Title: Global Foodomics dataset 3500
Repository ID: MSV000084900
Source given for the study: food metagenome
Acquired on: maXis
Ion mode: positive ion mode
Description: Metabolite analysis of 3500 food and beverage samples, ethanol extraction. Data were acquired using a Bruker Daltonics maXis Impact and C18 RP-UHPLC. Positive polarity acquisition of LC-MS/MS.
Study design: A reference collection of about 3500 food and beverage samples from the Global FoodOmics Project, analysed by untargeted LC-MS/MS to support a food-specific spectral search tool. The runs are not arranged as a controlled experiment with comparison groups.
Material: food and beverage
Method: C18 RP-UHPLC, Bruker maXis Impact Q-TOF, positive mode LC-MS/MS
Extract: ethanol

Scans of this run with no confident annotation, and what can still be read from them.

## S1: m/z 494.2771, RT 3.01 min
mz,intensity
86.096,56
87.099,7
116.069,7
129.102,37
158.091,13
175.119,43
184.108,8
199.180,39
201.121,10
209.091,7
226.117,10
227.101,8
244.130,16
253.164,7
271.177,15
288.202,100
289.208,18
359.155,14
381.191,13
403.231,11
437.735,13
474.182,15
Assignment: Small ions: 158.091 C6H12N3O2+, 129.102 C6H13N2O+, 86.096 C5H12N+.

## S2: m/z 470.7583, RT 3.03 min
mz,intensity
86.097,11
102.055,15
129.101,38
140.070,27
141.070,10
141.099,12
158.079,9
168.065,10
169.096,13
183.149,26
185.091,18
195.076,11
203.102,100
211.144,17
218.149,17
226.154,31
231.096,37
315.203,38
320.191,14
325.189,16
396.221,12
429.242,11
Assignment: Small ions: 169.096 C8H13N2O2+, 168.065 C8H10NO3+, 140.070 C7H10NO2+, 102.055 C4H8NO2+.

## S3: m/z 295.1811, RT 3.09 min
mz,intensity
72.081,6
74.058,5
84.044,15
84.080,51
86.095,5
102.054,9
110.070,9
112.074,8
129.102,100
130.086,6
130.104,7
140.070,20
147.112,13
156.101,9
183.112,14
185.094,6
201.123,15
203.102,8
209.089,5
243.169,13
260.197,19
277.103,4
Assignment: Small ions: 147.112 C6H15N2O2+, 130.086 C6H12NO2+, 129.102 C6H13N2O+, 102.054 C4H8NO2+, 84.080 C5H10N+, 84.044 C4H6NO+. Tentative formulas, best first: C19H23N2O+ (28% of fragment height).

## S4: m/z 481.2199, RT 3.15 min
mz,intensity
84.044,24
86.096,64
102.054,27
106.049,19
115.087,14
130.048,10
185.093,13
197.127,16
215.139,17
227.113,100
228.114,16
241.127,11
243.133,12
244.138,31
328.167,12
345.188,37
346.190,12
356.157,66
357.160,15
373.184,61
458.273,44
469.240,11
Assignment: Small ions: 115.087 C5H11N2O+, 106.049 C3H8NO3+, 86.096 C5H12N+, 84.044 C4H6NO+.

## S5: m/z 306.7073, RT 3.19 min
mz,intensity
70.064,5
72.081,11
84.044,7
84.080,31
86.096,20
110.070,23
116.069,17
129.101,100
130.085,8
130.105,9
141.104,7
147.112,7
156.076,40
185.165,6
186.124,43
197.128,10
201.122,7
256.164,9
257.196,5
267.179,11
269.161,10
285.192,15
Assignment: Small ions: 86.096 C5H12N+, 84.080 C5H10N+, 84.044 C4H6NO+, 72.081 C4H10N+, 70.064 C4H8N+.

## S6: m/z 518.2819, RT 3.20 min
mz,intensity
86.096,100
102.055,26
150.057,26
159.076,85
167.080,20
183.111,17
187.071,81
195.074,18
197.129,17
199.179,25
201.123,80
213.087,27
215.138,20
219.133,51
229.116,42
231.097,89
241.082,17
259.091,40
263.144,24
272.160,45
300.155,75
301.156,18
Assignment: Best ion formula, uncertain: C22H40N5O9+. This spectrum alone may not be enough to confirm it. Confidence 0.55.
Peaks: 300.155 = C13H22N3O5+; 272.160 = C12H22N3O4+; 259.091 = C10H15N2O6+; 241.082 = C10H13N2O5+; 231.097 = C9H15N2O5+; 229.116 = C8H15N5O3+•; 219.133 = C9H19N2O4+; 215.138 = C10H19N2O3+; 213.087 = C9H13N2O4+; 201.123 = C9H17N2O3+; 199.179 = C11H23N2O+; 197.129 = C10H17N2O2+; 187.071 = C7H11N2O4+; 183.111 = C9H15N2O2+; 167.080 = C6H9N5O+•; 159.076 = C6H11N2O3+; 102.055 = C4H8NO2+; 86.096 = C5H12N+

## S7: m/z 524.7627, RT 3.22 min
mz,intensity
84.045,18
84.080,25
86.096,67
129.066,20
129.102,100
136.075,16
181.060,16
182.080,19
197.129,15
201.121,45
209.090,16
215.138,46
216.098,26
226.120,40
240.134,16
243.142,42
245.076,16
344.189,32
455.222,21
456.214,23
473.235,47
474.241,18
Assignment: Small ions: 136.075 C8H10NO+, 129.102 C6H13N2O+, 129.066 C5H9N2O2+, 86.096 C5H12N+, 84.080 C5H10N+, 84.045 C4H6NO+.

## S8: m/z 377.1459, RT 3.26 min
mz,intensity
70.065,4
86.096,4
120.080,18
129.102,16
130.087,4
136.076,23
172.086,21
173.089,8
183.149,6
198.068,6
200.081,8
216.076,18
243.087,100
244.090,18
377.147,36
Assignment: [M+H]+ of C17H20N4O6, probably Riboflavin, Cc1cc2nc3c(=O)[nH]c(=O)nc-3n(CC(O)C(O)C(O)CO)c2cc1C. Class: Pteridines and derivatives. Confidence 0.90.
Peaks: 377.147 = C17H21N4O6+ (precursor); 243.087 = C12H11N4O2+ (piece *n1c2nc(=O)[nH]c(=O)c-2nc2cc(C)c(C)cc21); 216.076 = C11H10N3O2+; 200.081 = C11H10N3O+; 172.086 = C10H10N3+; 136.076 = C8H10NO+; 129.102 = C6H13N2O+; 120.080 = C8H10N+; 86.096 = C5H12N+; 70.065 = C4H8N+
Chance of each structure for C17H20N4O6 [M+H]+: Riboflavin, Cc1cc2nc3c(=O)[nH]c(=O)nc-3n(CC(O)C(O)C(O)CO)c2cc1C 0.90; something else 0.10

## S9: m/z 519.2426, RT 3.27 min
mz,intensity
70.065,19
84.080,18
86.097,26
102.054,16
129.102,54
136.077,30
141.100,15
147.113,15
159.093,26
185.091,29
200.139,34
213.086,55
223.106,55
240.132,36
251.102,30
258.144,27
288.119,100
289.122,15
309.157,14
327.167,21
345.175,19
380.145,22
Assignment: Small ions: 129.102 C6H13N2O+, 102.054 C4H8NO2+, 84.080 C5H10N+, 70.065 C4H8N+.

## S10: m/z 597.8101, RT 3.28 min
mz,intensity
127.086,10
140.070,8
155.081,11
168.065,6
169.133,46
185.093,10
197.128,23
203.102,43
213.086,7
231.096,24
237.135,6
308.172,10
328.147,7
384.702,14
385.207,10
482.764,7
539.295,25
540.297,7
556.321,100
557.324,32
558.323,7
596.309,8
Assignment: Small ions: 169.133 C9H17N2O+, 168.065 C8H10NO3+, 155.081 C7H11N2O2+, 127.086 C6H11N2O+.

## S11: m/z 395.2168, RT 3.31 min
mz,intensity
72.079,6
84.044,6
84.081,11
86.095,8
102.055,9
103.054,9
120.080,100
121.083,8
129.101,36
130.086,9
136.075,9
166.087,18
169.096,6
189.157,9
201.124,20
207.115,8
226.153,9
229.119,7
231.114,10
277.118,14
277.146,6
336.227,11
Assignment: Small ions: 169.096 C8H13N2O2+, 130.086 C6H12NO2+, 120.080 C8H10N+, 103.054 C8H7+, 102.055 C4H8NO2+, 84.081 C5H10N+, 84.044 C4H6NO+. Tentative formulas, best first: C19H28N6NaO2+ (78% of fragment height).

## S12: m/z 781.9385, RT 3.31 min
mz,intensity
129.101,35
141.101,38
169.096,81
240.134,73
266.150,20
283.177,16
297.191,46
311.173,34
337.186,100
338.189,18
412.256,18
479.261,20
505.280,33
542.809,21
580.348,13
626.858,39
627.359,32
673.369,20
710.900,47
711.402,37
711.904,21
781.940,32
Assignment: Small ions: 169.096 C8H13N2O2+.

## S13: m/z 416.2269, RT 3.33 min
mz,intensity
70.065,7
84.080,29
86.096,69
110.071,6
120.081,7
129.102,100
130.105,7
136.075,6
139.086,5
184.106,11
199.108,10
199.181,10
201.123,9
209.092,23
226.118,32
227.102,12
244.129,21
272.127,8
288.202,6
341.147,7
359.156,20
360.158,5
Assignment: Best ion formula, uncertain: C20H34NO8+. A better scan would help confirm this.

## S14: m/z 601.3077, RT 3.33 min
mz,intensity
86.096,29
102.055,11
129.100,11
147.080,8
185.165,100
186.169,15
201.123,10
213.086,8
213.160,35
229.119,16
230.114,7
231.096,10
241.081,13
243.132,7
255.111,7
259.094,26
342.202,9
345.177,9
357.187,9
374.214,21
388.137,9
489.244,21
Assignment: Small ions: 102.055 C4H8NO2+, 86.096 C5H12N+.

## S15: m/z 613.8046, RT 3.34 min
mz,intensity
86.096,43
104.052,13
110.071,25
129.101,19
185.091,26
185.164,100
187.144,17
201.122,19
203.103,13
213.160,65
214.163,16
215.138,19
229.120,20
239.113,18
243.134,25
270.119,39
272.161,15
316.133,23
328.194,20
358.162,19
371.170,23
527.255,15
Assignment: Small ions: 86.096 C5H12N+.

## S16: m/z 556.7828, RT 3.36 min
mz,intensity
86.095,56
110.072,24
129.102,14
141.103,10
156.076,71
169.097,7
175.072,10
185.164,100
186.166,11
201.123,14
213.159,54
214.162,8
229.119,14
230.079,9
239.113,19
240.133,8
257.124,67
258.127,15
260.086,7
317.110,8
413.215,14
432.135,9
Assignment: Small ions: 169.097 C8H13N2O2+, 156.076 C6H10N3O2+, 129.102 C6H13N2O+, 86.095 C5H12N+.

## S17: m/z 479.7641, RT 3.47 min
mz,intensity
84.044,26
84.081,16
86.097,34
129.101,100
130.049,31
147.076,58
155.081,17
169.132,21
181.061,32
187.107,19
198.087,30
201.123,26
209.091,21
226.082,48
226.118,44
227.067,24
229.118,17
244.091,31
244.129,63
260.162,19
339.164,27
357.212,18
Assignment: Small ions: 155.081 C7H11N2O2+, 147.076 C5H11N2O3+, 130.049 C5H8NO3+, 84.081 C5H10N+, 84.044 C4H6NO+.

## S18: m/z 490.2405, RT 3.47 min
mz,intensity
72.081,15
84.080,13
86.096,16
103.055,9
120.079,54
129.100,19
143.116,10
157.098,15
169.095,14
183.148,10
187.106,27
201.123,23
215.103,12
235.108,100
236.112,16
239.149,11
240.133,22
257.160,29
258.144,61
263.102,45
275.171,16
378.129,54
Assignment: Small ions: 86.096 C5H12N+, 84.080 C5H10N+, 72.081 C4H10N+.

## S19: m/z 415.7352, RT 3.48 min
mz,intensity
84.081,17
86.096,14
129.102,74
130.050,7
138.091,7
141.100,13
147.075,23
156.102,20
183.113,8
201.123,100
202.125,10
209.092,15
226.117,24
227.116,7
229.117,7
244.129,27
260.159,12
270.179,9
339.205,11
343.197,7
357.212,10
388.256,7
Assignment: Small ions: 147.075 C5H11N2O3+, 138.091 C8H12NO+, 130.050 C5H8NO3+, 129.102 C6H13N2O+, 86.096 C5H12N+, 84.081 C5H10N+.

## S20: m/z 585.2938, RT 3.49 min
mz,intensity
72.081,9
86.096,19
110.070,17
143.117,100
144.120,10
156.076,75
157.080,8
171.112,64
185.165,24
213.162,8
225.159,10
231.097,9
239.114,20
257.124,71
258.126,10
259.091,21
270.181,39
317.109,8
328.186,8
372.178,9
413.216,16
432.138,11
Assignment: Small ions: 171.112 C8H15N2O2+, 156.076 C6H10N3O2+, 110.070 C5H8N3+, 86.096 C5H12N+, 72.081 C4H10N+.

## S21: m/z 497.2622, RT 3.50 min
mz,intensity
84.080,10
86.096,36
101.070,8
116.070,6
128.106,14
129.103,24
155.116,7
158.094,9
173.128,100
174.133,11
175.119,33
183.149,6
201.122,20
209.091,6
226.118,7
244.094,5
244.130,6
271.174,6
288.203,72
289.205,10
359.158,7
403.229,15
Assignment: Small ions: 173.128 C8H17N2O2+, 116.070 C5H10NO2+, 101.070 C4H9N2O+, 86.096 C5H12N+, 84.080 C5H10N+.

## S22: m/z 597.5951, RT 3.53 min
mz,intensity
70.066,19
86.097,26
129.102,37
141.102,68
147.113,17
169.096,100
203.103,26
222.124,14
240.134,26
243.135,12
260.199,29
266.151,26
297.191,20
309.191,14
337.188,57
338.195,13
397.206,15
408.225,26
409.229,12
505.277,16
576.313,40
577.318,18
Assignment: Small ions: 169.096 C8H13N2O2+, 141.102 C7H13N2O+, 129.102 C6H13N2O+, 86.097 C5H12N+.
